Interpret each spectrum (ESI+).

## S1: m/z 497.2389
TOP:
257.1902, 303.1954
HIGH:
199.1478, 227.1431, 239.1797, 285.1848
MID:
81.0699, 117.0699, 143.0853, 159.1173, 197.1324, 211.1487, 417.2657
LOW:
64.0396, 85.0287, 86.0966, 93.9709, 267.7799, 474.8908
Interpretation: Likely formula C25H36O10 ([M+H]+, ion C25H37O10+). Elutes at 3.1 min.
Peak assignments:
81.0699 C6H9+
117.0699 C9H9+
143.0853 C11H11+
159.1173 C12H15+
197.1324 C15H17+
199.1478 C15H19+
211.1487 C16H19+
227.1431 C16H19O+
239.1797 C18H23+
257.1902 C18H25O+
285.1848 C19H25O2+
303.1954 C19H27O3+ loss of C6H10O7

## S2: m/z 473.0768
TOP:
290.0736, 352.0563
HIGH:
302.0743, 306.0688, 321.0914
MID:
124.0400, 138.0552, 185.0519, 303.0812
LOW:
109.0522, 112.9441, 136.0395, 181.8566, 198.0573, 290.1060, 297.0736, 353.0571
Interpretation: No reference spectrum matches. Tentative formulas, best first: C23H16F3N2O4S+ 0.40. Fragments with one fitting formula: 124.0400 C6H6NO2+. Elutes at 2.8 min.

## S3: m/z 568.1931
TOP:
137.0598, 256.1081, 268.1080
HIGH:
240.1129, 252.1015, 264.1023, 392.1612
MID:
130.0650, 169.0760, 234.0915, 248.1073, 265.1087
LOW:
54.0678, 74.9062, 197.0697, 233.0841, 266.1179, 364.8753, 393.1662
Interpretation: [M+H]+ of C28H29N3O10; a weak lead is COc1cc(C2c3[nH]c4ccccc4c3CC3C(=O)N(C)CC(=O)N32)ccc1OC1OC(C(=O)O)C(O)C(O)C1O or something close to it. Class: Indoles and derivatives. Elutes at 2.9 min.
Possible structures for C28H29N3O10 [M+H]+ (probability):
52% COc1cc(C2c3[nH]c4ccccc4c3CC3C(=O)N(C)CC(=O)N32)ccc1OC1OC(C(=O)O)C(O)C(O)C1O
10% Cc1cc(C2c3[nH]c4ccccc4c3CC3C(=O)N(C)CC(=O)N32)cc(O)c1OC1OC(C(=O)O)C(O)C(O)C1O
6% Cc1cc(OC2OC(C(=O)O)C(O)C(O)C2O)c(O)cc1C1c2[nH]c3ccccc3c2CC2C(=O)N(C)CC(=O)N21
6% Cc1cc(C2c3[nH]c4ccccc4c3CC3C(=O)N(C)CC(=O)N32)cc(OC2OC(C(=O)O)C(O)C(O)C2O)c1O
26% something else
Peak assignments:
130.0650 C9H8N+
137.0598 C8H9O2+
169.0760 C11H9N2+
234.0915 C16H12NO+
240.1129 C14H14N3O+
248.1073 C17H14NO+
252.1015 C16H14NO2+
256.1081 C14H14N3O2+
264.1023 C17H14NO2+
268.1080 C15H14N3O2+
392.1612 C22H22N3O4+ loss of C6H8O6

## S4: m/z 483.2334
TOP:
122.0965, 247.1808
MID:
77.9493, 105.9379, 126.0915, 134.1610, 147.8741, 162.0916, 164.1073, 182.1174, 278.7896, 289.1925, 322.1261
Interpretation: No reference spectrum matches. No formula scored well. Fragments with one fitting formula: 164.1073 C10H14NO+, 126.0915 C7H12NO+, 122.0965 C8H12N+. Elutes at 3.1 min.

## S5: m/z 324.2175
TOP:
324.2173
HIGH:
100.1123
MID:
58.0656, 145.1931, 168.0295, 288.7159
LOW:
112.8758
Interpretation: Ion formula probably C18H30NO4+. Elutes at 2.7 min.
Possible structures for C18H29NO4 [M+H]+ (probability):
8% 2-(butylamino)ethyl 2-butoxy-3-methoxybenzoate, CCCCNCCOC(=O)c1cccc(OC)c1OCCCC
6% CC(C)NCCCOc1ccc(C(=O)OCCOC(C)C)cc1 (in silico)
5% 2-(diethylamino)ethyl 2-butoxy-3-methoxybenzoate, CCCCOc1c(OC)cccc1C(=O)OCCN(CC)CC
81% something else
Peak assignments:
58.0656 C3H8N+
100.1123 C6H14N+
168.0295 C7H6NO4+ loss of C11H24
324.2173 precursor

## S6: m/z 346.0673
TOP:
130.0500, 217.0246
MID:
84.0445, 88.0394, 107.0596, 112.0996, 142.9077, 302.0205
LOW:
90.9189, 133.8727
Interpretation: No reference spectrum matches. Tentative formulas, best first: C15H12N3O7+ 0.87. Assuming C15H12N3O7+: main product ions: 107.0596 C6H7N2+, 88.0394 C3H6NO2+, 84.0445 C4H6NO+. Mass differences fit C5H7NO3 to 217.0246. Elutes at 2.6 min.

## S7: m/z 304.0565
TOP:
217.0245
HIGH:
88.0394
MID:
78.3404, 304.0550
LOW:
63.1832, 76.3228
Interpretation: Ion formula probably C13H10N3O6+. Elutes at 2.2 min.

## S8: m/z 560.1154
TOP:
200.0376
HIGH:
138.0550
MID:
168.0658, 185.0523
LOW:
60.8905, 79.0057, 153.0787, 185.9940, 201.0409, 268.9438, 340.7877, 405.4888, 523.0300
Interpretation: Ion formula probably C22H24F2N3O10S+. Elutes at 2.4 min.
Peak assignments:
138.0550 C7H8NO2+
185.0523 C8H7F2N2O+
200.0376 C8H10NO3S+

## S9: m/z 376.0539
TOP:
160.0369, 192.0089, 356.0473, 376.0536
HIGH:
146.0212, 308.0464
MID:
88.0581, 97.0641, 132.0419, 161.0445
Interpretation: Likely 4'-O-Demethyl pantoprazole sulfide, COc1c(CSc2nc3ccc(OC(F)F)cc3[nH]2)[nH]ccc1=O (C15H13F2N3O3S, [M+Na]+). Class: Benzimidazoles. Elutes at 3.1 min.
Possible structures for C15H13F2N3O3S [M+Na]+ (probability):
75% 4'-O-Demethyl pantoprazole sulfide, COc1c(CSc2nc3ccc(OC(F)F)cc3[nH]2)[nH]ccc1=O
3% COc1c[nH]c(CSc2nc3ccc(OC(F)F)cc3[nH]2)cc1=O (in silico)
22% something else
Peak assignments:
97.0641 C6H9O+
132.0419 C6H7NNaO+
146.0212 C6H5NNaO2+
160.0369 C7H7NNaO2+
356.0473 C15H12FN3NaO3S+ loss of HF
376.0536 precursor

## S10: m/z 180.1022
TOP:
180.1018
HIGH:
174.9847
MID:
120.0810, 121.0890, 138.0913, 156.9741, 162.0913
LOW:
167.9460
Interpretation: Ion formula probably C10H14NO2+. This spectrum alone may not be enough to confirm it. Elutes at 2.9 min.

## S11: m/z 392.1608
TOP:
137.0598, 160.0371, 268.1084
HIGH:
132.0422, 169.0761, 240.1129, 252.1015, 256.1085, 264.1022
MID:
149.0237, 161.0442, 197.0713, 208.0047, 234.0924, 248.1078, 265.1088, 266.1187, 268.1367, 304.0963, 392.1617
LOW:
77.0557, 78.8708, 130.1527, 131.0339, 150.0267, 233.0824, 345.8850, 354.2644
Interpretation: Likely formula C22H21N3O4 ([M+H]+, ion C22H22N3O4+). Elutes at 3.0 min.
Possible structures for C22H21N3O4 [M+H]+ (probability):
45% COc1cc(C2c3[nH]c4ccccc4c3CC3C(=O)N(C)CC(=O)N32)ccc1O
55% something else
Peak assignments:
137.0598 C8H9O2+
149.0237 C8H5O3+
169.0761 C11H9N2+
197.0713 C12H9N2O+ loss of C10H13NO3
234.0924 C16H12NO+ loss of C6H10N2O3
240.1129 C14H14N3O+ loss of C8H8O3
248.1078 C17H14NO+ loss of C5H8N2O3
252.1015 C16H14NO2+ loss of C6H8N2O2
256.1085 C14H14N3O2+ loss of C8H8O2
264.1022 C17H14NO2+ loss of C5H8N2O2
266.1187 C17H16NO2+ loss of C5H6N2O2
268.1084 C15H14N3O2+ loss of C7H8O2
304.0963 C19H14NO3+ loss of C3H8N2O
392.1617 precursor

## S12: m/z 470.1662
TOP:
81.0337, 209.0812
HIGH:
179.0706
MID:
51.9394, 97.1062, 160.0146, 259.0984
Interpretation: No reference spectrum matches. Tentative formulas, best first: C21H28NO11+ 0.87. If right, neutral C21H24O11, [M+NH4]+. Assuming C21H28NO11+: fragments: 209.0812 C11H13O4+, 179.0706 C10H11O3+, 81.0337 C5H5O+. Elutes at 3.0 min.

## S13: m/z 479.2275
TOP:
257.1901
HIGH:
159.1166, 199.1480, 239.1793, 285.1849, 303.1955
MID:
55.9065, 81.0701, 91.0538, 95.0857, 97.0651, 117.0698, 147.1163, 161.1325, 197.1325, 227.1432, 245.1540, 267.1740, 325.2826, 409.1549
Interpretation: Ion formula probably C25H35O9+. Elutes at 3.1 min.
Peak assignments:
81.0701 C6H9+
91.0538 C7H7+
95.0857 C7H11+
97.0651 C6H9O+
117.0698 C9H9+
147.1163 C11H15+
159.1166 C12H15+
161.1325 C12H17+
197.1325 C15H17+
199.1480 C15H19+
227.1432 C16H19O+
239.1793 C18H23+
245.1540 C16H21O2+
257.1901 C18H25O+
267.1740 C19H23O+
285.1849 C19H25O2+ loss of C6H10O7
303.1955 C19H27O3+ loss of C6H8O6

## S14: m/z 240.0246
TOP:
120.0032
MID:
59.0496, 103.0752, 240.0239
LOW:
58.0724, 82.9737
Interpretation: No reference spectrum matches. Tentative formulas, best first: C11H11ClNOS+ 0.46. Fragments with one fitting formula: 103.0752 C5H11O2+. Elutes at 2.2 min.

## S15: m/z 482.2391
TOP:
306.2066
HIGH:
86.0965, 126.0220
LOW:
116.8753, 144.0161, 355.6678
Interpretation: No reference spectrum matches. No formula scored well. Mass differences fit C6H8O6 to 306.2066. Fragments with one fitting formula: 86.0965 C5H12N+. Elutes at 3.6 min.

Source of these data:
Source: Homo sapiens
Acquired on: Q Exactive
Study design: Untargeted LC-MS/MS profiling of plasma from patients with osteoarthritis. The runs are individual patient samples together with pooled QC and blanks, with no comparison groups.
Run details: material: plasma; clinical group: osteoarthritis
Study: 05122022 Osteoarthritis plasma
Accession: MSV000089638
